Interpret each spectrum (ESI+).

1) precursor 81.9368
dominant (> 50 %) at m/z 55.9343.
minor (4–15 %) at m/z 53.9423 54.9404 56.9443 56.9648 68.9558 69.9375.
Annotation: Likely inorganic or metal-containing ion. Observed at 0.2 min.

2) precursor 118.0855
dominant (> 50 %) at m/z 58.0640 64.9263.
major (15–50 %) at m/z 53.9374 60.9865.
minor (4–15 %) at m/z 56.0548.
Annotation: Precursor loses C2H4O2 to 58.0640. The ion is C5H12NO2+. Much of the strong signal is not assigned to this ion. Observed at 0.2 min.

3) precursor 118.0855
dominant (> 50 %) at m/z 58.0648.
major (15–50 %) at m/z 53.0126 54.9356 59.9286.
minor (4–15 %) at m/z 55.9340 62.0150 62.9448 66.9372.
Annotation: Precursor loses C2H4O2 to 58.0648. The ion is C5H12NO2+. A better scan would help confirm this. Observed at 0.5 min.

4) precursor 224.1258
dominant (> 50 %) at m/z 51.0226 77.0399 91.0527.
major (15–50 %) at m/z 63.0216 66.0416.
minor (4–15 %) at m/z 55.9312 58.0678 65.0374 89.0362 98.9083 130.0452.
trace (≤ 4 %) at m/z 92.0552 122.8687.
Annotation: The ion is C12H18NO3+. A better scan would help confirm this. Observed at 0.6 min.

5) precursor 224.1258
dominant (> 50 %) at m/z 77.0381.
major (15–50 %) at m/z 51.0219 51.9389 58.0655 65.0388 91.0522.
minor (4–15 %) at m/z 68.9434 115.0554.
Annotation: The ion is C12H18NO3+. A better scan would help confirm this. Observed at 0.6 min.

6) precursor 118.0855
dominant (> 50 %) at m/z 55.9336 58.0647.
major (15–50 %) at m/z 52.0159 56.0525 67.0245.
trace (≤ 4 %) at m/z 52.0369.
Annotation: Precursor loses C2H4O2 to 58.0647. Ion formula probably C5H12NO2+. Much of the strong signal is not assigned to this ion. Observed at 0.6 min.

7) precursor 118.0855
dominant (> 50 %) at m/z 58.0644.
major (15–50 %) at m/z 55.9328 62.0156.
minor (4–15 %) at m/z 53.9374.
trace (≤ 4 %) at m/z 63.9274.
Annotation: Precursor loses C2H4O2 to 58.0644. Ion formula probably C5H12NO2+. Observed at 0.7 min.

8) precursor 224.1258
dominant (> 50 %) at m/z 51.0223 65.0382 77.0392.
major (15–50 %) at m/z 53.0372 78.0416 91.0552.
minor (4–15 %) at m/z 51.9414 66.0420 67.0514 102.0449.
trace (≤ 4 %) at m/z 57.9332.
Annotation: Ion formula probably C12H18NO3+. A better scan would help confirm this. Observed at 0.7 min.

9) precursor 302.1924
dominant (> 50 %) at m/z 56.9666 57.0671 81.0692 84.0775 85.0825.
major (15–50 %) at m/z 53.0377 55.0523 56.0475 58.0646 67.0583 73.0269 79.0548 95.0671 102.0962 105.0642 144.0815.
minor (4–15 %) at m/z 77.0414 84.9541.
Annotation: Ion formula probably C15H28NO5+. A better scan would help confirm this. Much of the strong signal is not assigned to this ion. Observed at 0.8 min.

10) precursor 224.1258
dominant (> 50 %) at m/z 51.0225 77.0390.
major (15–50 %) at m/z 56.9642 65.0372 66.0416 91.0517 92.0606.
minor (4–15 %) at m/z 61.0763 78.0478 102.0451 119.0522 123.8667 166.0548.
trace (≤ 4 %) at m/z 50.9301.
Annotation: Ion formula probably C12H18NO3+. A better scan would help confirm this. Observed at 0.8 min.

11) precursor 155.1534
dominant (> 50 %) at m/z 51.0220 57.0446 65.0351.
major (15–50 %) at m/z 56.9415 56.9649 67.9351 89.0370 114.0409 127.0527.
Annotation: The ion is C9H19N2+. A better scan would help confirm this. Much of the strong signal is not assigned to this ion. Observed at 1.1 min.

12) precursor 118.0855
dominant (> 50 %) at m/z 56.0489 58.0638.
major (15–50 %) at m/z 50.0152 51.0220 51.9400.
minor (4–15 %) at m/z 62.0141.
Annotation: Precursor loses C2H4O2 to 58.0638. Main product ions: 58.0638 C3H8N+, 56.0489 C3H6N+, 51.0220 C4H3+. Ion formula probably C5H12NO2+. Observed at 1.2 min.

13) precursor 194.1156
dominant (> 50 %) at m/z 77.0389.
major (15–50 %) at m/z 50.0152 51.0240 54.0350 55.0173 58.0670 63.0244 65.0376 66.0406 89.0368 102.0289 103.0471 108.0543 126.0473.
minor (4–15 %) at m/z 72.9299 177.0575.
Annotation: Main product ions: 89.0368 C7H5+, 77.0389 C6H5+, 65.0376 C5H5+, 51.0240 C4H3+. Likely formula C11H15NO2 ([M+H]+, ion C11H16NO2+). Observed at 1.3 min.

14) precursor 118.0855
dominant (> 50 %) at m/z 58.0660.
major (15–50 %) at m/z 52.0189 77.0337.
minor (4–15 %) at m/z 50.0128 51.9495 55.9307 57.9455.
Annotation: The ion is C5H12NO2+. A better scan would help confirm this. Observed at 1.5 min.

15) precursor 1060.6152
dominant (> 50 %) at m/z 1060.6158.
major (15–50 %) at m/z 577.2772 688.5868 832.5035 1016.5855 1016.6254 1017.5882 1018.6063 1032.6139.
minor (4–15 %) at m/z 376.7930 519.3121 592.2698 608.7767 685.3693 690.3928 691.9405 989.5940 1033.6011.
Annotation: Precursor loses HCN to 1033.6011, CO to 1032.6139, C2H2O to 1018.6063, CO2 to 1016.6254. Observed at 1.5 min.

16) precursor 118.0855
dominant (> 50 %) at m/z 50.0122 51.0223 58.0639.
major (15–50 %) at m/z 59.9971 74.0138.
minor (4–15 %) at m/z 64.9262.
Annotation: Precursor loses C2H4O2 to 58.0639. The ion is C5H12NO2+. A better scan would help confirm this. Observed at 1.5 min.

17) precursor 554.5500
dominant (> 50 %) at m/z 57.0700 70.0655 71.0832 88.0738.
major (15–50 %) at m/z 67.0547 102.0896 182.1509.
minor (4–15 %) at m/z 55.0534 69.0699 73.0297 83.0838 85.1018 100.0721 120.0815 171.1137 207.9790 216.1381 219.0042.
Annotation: Ion formula probably C35H72NO3+. Observed at 1.5 min.

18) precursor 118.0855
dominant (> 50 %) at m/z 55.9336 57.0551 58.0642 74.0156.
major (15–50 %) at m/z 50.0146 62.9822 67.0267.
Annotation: Precursor loses C2H4O2 to 58.0642. Ion formula probably C5H12NO2+. Much of the strong signal is not assigned to this ion. Observed at 1.5 min.

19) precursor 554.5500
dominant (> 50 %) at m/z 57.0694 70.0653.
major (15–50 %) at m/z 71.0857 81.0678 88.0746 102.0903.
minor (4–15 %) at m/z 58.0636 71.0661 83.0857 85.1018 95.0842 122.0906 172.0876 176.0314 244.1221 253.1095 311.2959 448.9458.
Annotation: Assigned ions: 311.2959 C20H39O2+, 95.0842 C7H11+, 85.1018 C6H13+, 83.0857 C6H11+, 71.0857 C5H11+, 57.0694 C4H9+. Ion formula probably C35H72NO3+. Observed at 1.5 min.

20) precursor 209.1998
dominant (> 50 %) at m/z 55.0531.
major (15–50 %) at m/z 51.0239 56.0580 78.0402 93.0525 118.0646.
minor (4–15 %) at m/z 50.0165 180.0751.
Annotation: The ion is C13H25N2+. A better scan would help confirm this. Observed at 1.6 min.
Candidates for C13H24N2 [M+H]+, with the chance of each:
  13% N,N'-dicyclohexylmethanimidamide, C(=NC1CCCCC1)NC1CCCCC1
  87% not listed

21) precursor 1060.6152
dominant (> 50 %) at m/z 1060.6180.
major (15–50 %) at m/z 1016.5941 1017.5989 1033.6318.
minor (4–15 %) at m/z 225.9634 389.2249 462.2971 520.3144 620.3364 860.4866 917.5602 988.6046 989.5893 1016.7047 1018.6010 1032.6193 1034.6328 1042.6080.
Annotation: Precursor loses H2O to 1042.6080, CO to 1032.6193, C2H2O to 1018.6010. Observed at 1.6 min.

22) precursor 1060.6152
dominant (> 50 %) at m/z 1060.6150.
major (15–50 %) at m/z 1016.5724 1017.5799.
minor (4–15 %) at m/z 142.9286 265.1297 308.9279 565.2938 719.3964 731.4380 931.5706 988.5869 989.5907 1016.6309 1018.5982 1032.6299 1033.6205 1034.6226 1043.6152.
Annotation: Precursor loses C2H2O to 1018.5982, CO2 to 1016.6309, C5H7NO3 to 931.5706. Observed at 1.7 min.

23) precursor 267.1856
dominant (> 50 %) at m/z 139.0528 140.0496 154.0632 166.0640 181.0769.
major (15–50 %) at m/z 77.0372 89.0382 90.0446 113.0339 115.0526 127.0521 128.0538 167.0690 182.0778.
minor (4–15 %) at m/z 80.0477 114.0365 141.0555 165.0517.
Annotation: Likely calcium adduct ion: CaC14H29NO+. Observed at 1.7 min.

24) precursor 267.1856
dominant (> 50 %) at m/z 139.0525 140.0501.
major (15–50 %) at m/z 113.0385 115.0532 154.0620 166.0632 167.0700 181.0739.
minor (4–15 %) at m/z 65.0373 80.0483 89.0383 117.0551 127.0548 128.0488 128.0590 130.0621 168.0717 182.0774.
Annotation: Likely calcium adduct ion: CaC14H29NO+. Observed at 1.8 min.

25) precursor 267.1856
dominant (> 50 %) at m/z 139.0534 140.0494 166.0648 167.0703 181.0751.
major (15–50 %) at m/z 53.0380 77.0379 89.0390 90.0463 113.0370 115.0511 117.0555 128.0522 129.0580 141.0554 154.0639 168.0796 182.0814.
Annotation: Likely calcium adduct ion: CaC14H29NO+. Observed at 1.8 min.

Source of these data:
Species: Antarctic bacteria
Mass spectrometer: Agilent QTOF
Title: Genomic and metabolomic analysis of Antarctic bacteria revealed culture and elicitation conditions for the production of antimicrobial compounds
Keywords: Metabolome, Antarctic, Bacteria
